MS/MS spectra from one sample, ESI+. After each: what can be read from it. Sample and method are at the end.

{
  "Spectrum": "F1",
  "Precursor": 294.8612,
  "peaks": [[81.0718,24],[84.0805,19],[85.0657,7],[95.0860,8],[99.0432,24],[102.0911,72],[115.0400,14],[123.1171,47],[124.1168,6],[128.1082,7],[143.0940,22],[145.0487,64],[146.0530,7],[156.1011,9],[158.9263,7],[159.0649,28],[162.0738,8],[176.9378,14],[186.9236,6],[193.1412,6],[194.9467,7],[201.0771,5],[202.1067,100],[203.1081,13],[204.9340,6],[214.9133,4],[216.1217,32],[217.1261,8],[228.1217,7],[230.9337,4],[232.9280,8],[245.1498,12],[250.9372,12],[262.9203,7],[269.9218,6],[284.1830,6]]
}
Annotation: Low-mass fragments fit 85.0657 C5H9O+, 84.0805 C5H10N+. Commonly read as 84.0805 (lysine or pipecolate immonium), though other structures fit. Elutes at 3.1 min.

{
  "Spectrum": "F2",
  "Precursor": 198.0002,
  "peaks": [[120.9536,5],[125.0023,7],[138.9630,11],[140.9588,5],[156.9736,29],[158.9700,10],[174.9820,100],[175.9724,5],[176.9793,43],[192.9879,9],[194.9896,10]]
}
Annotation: Reads as inorganic or metal-containing ion. Estimated probability 0.80. Elutes at 3.2 min.

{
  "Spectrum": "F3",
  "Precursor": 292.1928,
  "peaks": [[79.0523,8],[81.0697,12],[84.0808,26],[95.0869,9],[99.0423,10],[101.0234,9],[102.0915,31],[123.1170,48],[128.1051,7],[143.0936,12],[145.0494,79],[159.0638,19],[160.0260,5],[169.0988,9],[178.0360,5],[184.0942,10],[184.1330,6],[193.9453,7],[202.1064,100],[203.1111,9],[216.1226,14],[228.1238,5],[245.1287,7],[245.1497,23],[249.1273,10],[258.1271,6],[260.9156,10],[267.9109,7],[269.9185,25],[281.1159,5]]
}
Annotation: Low-mass fragments fit 123.1170 C9H15+, 101.0234 C4H5O3+, 84.0808 C5H10N+, 81.0697 C6H9+. Commonly read as 84.0808 (lysine or pipecolate immonium), though other structures fit. Elutes at 3.2 min.

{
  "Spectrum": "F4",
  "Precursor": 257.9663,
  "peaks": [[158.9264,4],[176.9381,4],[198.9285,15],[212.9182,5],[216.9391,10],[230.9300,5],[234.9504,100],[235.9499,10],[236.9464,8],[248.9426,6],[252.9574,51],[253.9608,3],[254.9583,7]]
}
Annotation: Reads as inorganic or metal-containing ion. Estimated probability 0.80. Elutes at 3.2 min.

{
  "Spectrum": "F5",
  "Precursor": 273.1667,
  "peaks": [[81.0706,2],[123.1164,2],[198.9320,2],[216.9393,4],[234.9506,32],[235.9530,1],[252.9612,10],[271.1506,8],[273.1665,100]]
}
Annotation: Reads as inorganic or metal-containing ion. Estimated probability 0.80. Elutes at 3.2 min.

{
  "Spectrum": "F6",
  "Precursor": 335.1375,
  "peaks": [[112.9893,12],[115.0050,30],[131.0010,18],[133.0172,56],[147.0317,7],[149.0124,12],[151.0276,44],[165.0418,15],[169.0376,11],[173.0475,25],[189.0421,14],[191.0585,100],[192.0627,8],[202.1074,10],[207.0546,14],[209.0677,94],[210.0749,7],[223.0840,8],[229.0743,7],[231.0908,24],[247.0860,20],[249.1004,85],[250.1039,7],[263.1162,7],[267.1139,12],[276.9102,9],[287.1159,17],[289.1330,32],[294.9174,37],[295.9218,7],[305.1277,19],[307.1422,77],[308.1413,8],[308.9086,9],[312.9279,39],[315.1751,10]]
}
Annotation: Neutral losses: CO to 307.1422, CH2O to 305.1277. Elutes at 3.3 min.

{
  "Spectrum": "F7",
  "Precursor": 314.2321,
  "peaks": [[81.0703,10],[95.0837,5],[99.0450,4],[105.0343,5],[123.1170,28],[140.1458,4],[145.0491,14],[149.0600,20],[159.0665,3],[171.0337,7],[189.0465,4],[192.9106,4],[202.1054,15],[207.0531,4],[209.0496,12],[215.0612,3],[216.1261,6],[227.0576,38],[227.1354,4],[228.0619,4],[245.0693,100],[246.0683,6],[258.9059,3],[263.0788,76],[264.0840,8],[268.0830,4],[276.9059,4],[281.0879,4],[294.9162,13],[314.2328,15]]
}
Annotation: Best ion formula, uncertain: C17H32NO4+. This scan alone may not settle the call. Some main peaks are unassigned, so the spectrum may be mixed. Elutes at 3.5 min.

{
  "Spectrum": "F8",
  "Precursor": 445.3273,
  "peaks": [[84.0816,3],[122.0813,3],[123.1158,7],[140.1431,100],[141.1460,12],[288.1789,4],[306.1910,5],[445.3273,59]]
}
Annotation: Formula candidates: C23H45N2O6+, score 0.65. If right, neutral C23H44N2O6, [M+H]+. Under C23H45N2O6+: fragment formulas: 306.1910 C14H28NO6+, 288.1789 C14H26NO5+, 140.1431 C9H18N+, 123.1158 C9H15+. Elutes at 3.6 min.

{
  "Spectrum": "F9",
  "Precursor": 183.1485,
  "peaks": [[72.0817,100,"C4H10N+"],[73.0839,6],[84.9603,3],[97.9693,12],[124.9741,5],[133.9801,10],[134.9420,3],[142.9838,22],[152.9504,4],[156.9753,7],[158.9742,4],[174.9820,25],[176.9796,17]]
}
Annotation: Best ion formula, uncertain: C10H19N2O+. Estimated probability 0.80. Elutes at 3.6 min.

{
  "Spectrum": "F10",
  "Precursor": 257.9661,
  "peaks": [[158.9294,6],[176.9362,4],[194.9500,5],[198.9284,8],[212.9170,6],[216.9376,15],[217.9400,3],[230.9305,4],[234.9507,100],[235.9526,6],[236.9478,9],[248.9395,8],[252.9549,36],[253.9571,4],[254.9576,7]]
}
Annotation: Reads as inorganic or metal-containing ion. Estimated probability 0.80. Elutes at 3.8 min.

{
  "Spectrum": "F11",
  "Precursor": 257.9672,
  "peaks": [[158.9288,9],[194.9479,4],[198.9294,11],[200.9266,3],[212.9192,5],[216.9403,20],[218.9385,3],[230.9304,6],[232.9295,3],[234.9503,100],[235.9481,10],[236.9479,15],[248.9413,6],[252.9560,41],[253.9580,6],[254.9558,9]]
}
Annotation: Reads as inorganic or metal-containing ion. Estimated probability 0.80. Elutes at 3.8 min.

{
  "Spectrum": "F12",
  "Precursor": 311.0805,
  "peaks": [[92.0499,23,"C6H6N+ (piece *c1ccc(N)cc1)"],[108.0442,40,"C6H6NO+"],[110.0599,4],[127.0497,4],[141.0524,4],[154.0608,11,"C6H8N3O2+ (piece *Nc1cc(OC)nc(OC)n1)"],[155.0684,8],[156.0110,42,"C6H6NO2S+ (piece *S(=O)(=O)c1ccc(N)cc1)"],[156.0765,100,"C6H10N3O2+ (piece *Nc1cc(OC)nc(OC)n1)"],[157.0792,7],[173.0578,8],[218.0226,7,"C6H8N3O4S+ (piece *S(=O)(=O)Nc1cc(OC)nc(OC)n1)"],[230.0796,4],[245.1024,12,"C12H13N4O2+"],[311.0808,18,"C12H15N4O4S+ (precursor)"]]
}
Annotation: [M+H]+ of C12H14N4O4S, probably Sulfadimethoxine, COc1cc(NS(=O)(=O)c2ccc(N)cc2)nc(OC)n1. Estimated probability 0.79. Elutes at 3.9 min.
Ranked candidates for C12H14N4O4S [M+H]+: Sulfadimethoxine, COc1cc(NS(=O)(=O)c2ccc(N)cc2)nc(OC)n1 (79%); sulphamoprine, COc1cc(OC)nc(NS(=O)(=O)c2ccc(N)cc2)n1 (9%); Sulfadoxine, COc1ncnc(NS(=O)(=O)c2ccc(N)cc2)c1OC (5%); other (7%)

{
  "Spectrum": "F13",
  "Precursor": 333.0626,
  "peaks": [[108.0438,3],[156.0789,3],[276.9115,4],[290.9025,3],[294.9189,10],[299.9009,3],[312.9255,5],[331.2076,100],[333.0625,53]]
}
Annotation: Composition C12H14N4NaO4S+; not identified further. This scan alone may not settle the call. Some main peaks are unassigned, so the spectrum may be mixed. Elutes at 3.9 min.

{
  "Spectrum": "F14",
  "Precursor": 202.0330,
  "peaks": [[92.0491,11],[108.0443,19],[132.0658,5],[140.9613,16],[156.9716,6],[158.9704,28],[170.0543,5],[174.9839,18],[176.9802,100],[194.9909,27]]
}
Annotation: Reads as inorganic or metal-containing ion. Estimated probability 0.80. Elutes at 3.9 min.

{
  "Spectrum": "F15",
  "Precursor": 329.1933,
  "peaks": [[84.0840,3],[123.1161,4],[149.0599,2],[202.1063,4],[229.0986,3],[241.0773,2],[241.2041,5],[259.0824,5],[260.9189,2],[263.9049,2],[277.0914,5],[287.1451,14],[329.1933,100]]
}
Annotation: Neutral losses: C3H6 to 287.1451. Low-mass fragments fit 123.1161 C9H15+. Elutes at 4.0 min.

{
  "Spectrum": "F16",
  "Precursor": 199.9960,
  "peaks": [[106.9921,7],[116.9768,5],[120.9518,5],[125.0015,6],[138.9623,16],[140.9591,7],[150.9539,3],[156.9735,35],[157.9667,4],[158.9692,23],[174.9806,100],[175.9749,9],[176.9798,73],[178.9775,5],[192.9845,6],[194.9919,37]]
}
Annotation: Reads as inorganic or metal-containing ion. Estimated probability 0.80. Elutes at 4.1 min.

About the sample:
Organism: Mus musculus
Mass spectrometer: impact
Preparation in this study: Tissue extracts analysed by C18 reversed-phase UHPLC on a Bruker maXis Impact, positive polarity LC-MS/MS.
Treatment: Candida colonization
Method: C18 RP-UHPLC positive maXis Impact
Material: vagina
